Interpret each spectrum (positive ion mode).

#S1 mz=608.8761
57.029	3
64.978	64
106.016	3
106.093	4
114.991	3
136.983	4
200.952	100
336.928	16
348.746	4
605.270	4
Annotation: Reads as inorganic or metal-containing ion. tR 5.8 min.

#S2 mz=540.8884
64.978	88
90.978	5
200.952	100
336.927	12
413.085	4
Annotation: Reads as inorganic or metal-containing ion. tR 5.8 min.

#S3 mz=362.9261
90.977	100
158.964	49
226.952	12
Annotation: Probably not a sample metabolite as such: salt cluster ion, C5H5O10Na6+. tR 5.8 min.

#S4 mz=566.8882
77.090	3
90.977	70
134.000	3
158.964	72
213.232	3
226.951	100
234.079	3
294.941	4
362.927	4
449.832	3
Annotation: Reads as inorganic or metal-containing ion. tR 5.8 min.

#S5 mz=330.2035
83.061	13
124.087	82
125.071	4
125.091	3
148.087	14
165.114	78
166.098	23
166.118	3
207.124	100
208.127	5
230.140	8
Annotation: Tentative composition C16H24N7O+. This ion alone may not settle the call. tR 5.9 min.
Peaks:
- 83.061 C4H7N2+
- 124.087 C6H10N3+
- 148.087 C8H10N3+
- 165.114 C8H13N4+
- 166.098 C8H12N3O+
- 207.124 C10H15N4O+
- 230.140 C12H16N5+

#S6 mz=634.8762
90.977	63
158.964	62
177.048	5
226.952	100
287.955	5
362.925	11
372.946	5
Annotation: Reads as inorganic or metal-containing ion. tR 5.9 min.

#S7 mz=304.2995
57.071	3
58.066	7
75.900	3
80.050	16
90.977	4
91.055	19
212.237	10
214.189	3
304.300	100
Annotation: [M]+ of C21H38N; a weak lead is Benzododecinium, CCCCCCCCCCCC[N+](C)(C)Cc1ccccc1 or something close to it. tR 5.9 min.
Possible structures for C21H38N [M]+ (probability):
- Benzododecinium, CCCCCCCCCCCC[N+](C)(C)Cc1ccccc1 (0.59)
- Cetylpyridinium, CCCCCCCCCCCCCCCC[n+]1ccccc1 (0.06)
- other (0.35)
Peaks:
- 57.071 C4H9+
- 58.066 C3H8N+
- 80.050 C5H6N+
- 91.055 C7H7+
- 212.237 C14H30N+ loss of C7H8
- 304.300 C21H38N+ (precursor)

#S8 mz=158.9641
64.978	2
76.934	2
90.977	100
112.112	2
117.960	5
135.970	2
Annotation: Reads as inorganic or metal-containing ion. tR 5.9 min.

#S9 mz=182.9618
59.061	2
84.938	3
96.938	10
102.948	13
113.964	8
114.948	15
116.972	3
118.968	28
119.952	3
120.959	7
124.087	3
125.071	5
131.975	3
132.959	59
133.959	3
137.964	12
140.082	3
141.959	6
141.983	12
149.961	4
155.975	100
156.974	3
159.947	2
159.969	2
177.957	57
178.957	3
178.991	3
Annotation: Reads as inorganic or metal-containing ion. tR 5.9 min.

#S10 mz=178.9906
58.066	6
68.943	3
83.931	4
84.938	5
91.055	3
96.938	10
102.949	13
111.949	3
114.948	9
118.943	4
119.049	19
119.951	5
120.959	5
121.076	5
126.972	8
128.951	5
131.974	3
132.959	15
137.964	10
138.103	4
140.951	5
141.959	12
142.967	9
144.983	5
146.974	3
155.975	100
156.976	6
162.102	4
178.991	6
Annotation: Reads as inorganic or metal-containing ion. tR 5.9 min.

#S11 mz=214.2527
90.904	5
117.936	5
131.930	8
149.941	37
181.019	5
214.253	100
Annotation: Tentative composition C14H32N+. tR 5.9 min.

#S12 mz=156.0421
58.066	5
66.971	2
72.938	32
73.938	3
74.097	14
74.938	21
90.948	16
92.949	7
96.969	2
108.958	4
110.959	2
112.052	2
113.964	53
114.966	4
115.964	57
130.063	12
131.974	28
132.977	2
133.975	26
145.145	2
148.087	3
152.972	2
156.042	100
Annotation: Reads as inorganic or metal-containing ion. tR 5.9 min.

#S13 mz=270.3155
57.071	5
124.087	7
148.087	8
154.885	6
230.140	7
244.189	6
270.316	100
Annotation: Tentative composition C18H40N+. A better scan would help confirm this. tR 5.9 min.

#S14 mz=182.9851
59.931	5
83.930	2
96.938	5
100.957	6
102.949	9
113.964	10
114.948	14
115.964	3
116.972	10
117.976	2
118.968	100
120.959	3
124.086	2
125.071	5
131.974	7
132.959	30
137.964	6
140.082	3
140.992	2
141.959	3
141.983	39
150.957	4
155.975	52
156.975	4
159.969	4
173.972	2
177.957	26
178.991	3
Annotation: Reads as inorganic or metal-containing ion. tR 6.0 min.

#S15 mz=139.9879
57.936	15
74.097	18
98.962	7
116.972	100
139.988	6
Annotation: Reads as inorganic or metal-containing ion. A better scan would help confirm this. tR 6.0 min.

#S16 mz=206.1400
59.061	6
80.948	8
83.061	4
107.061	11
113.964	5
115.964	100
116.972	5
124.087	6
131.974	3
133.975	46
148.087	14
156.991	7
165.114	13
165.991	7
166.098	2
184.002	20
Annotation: Tentative composition C10H16N5+. A better scan would help confirm this. Some main peaks are unassigned, so the spectrum may be mixed. tR 6.0 min.

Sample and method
Organism listed for the study: Rattus norvegicus
MS platform: Q Exactive
Preparation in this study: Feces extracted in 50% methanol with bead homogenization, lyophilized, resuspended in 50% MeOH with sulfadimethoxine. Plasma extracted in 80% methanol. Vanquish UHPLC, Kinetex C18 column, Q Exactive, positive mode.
Run details: method: wash method
Project: ONR Primary - Stool and Plasma
